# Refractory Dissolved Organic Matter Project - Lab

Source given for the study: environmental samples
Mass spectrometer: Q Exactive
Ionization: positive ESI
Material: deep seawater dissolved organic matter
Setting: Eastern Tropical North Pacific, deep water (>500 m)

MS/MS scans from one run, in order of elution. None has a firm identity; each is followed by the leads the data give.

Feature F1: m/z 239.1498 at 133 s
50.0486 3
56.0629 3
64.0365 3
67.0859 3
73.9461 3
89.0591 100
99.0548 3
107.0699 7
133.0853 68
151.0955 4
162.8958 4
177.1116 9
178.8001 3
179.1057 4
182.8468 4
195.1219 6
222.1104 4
Low-mass fragments fit 133.0853 C6H13O3+, 107.0699 C4H11O3+, 89.0591 C4H9O2+.

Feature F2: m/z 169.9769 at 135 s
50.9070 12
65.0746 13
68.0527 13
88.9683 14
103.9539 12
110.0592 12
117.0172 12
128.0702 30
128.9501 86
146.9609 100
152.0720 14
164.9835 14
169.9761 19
Likely inorganic or metal-containing ion. A better scan would help confirm this. (p = 0.78)

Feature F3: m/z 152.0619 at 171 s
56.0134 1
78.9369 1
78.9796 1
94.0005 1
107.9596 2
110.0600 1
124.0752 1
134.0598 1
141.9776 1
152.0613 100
No confident match or formula.

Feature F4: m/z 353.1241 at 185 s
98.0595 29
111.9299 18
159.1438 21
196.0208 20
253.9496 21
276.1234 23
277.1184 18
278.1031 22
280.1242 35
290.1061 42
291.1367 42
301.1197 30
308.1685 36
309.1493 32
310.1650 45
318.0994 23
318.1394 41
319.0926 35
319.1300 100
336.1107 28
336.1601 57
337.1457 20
Low-mass fragments fit 98.0595 C5H8NO+.

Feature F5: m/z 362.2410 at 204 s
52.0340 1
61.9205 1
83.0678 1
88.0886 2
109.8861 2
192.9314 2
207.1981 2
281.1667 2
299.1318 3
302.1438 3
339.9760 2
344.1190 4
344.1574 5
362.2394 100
The ion is C18H33N3NaO3+. Another ion of the same compound would help confirm this.

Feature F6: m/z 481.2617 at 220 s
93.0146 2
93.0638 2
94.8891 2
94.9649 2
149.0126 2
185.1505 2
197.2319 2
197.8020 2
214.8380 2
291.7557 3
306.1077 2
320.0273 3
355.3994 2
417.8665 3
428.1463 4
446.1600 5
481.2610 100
Ion formula probably C20H42NaO11+. Another ion of the same compound would help confirm this.

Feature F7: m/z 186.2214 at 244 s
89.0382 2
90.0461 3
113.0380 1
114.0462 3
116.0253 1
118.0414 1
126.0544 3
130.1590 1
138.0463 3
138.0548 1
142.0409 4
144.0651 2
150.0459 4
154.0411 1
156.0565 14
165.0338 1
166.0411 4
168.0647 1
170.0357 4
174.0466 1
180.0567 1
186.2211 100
Ion formula probably C12H28N+. This spectrum alone may not be enough to confirm it.

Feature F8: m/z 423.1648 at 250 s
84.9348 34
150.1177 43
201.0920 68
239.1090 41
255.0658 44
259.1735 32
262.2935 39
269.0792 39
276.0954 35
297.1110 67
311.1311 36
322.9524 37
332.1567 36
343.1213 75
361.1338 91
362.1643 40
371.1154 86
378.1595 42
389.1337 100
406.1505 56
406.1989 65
The ion is C21H27O9+. A better scan would help confirm this. Some main peaks are unassigned, so the spectrum may be mixed.

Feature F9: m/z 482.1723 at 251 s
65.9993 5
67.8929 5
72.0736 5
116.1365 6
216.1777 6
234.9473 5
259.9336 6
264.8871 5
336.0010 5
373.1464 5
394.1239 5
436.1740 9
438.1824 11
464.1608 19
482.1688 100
Losses from the precursor: H2O to 464.1608, CO2 to 438.1824.

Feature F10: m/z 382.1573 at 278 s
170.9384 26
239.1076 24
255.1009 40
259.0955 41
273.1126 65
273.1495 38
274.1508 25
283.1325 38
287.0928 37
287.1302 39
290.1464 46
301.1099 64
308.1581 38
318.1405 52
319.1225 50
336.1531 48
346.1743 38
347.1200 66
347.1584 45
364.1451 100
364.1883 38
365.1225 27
Ion formula probably C19H25O8+. What was isolated is the M+1 isotope of that ion.

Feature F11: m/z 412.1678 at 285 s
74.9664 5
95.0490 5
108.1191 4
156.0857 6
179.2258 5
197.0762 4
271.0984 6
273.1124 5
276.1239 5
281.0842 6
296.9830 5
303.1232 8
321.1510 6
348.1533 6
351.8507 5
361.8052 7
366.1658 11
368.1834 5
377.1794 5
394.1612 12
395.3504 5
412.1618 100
Ion formula probably C20H27O9+. What was isolated is the M+1 isotope of that ion.

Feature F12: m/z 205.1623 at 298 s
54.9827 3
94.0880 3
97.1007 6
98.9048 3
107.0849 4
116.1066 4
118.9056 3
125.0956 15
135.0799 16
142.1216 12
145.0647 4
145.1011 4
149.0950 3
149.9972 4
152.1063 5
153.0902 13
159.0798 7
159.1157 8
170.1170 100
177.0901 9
No confident match or formula.

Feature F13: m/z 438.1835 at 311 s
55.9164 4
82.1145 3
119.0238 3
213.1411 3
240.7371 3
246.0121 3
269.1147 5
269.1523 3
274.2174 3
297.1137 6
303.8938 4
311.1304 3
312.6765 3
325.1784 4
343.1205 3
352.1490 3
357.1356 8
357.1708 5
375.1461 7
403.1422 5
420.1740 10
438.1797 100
Ion formula probably C22H29O9+. What was isolated is the M+1 isotope of that ion.

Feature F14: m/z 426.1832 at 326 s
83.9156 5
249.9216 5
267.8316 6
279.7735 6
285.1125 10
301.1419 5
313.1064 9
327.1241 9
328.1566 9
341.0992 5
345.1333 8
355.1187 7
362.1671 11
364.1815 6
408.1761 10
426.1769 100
Ion formula probably C21H29O9+. What was isolated is the M+1 isotope of that ion.

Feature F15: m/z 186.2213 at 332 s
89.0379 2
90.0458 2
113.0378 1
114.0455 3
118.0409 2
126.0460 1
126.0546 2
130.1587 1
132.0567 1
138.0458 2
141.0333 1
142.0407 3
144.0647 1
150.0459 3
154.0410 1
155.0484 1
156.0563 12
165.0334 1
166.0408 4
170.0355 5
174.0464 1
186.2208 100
Ion formula probably C12H28N+. This spectrum alone may not be enough to confirm it.

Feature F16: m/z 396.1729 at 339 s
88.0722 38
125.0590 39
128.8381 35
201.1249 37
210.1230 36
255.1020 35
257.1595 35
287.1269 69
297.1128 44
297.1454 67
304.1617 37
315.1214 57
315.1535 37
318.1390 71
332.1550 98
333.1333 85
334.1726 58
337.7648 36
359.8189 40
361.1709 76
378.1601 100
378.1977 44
Ion formula probably C20H27O8+. What was isolated is the M+1 isotope of that ion.

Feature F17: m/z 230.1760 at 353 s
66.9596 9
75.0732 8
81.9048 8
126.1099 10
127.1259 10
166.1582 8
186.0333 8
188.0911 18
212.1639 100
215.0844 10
Losses from the precursor: H2O to 212.1639. Low-mass fragments fit 166.1582 C11H20N+.

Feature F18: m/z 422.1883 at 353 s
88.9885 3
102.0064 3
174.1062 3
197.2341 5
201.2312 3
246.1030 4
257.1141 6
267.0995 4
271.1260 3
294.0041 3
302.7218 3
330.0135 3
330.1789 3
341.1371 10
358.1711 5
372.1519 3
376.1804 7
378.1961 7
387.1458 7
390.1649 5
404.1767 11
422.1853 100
Ion formula probably C22H29O8+. What was isolated is the M+1 isotope of that ion.

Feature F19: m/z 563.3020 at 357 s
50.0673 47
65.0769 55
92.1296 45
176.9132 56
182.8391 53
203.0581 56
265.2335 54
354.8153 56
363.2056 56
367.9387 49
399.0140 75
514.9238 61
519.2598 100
The ion is C25H48NaO12+. Another ion of the same compound would help confirm this.

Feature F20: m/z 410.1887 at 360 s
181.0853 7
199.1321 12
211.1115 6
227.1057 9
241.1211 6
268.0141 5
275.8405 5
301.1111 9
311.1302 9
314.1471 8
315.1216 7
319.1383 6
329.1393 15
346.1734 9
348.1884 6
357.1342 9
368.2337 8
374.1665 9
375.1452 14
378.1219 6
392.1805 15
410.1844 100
Ion formula probably C21H29O8+. What was isolated is the M+1 isotope of that ion.

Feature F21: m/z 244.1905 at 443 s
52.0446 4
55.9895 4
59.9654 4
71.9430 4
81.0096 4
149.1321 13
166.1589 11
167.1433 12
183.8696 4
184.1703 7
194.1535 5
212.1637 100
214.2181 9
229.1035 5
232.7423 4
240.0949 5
The ion is C13H26NO3+. A better scan would help confirm this. (p = 0.96).
Peak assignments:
  149.1321 C11H17+
  166.1589 C11H20N+
  167.1433 C11H19O+
  194.1535 C12H20NO+
  212.1637 C12H22NO2+

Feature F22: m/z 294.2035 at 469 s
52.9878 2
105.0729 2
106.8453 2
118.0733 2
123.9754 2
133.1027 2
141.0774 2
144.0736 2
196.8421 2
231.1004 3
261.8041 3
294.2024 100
The ion is C15H29NNaO3+. Another ion of the same compound would help confirm this.
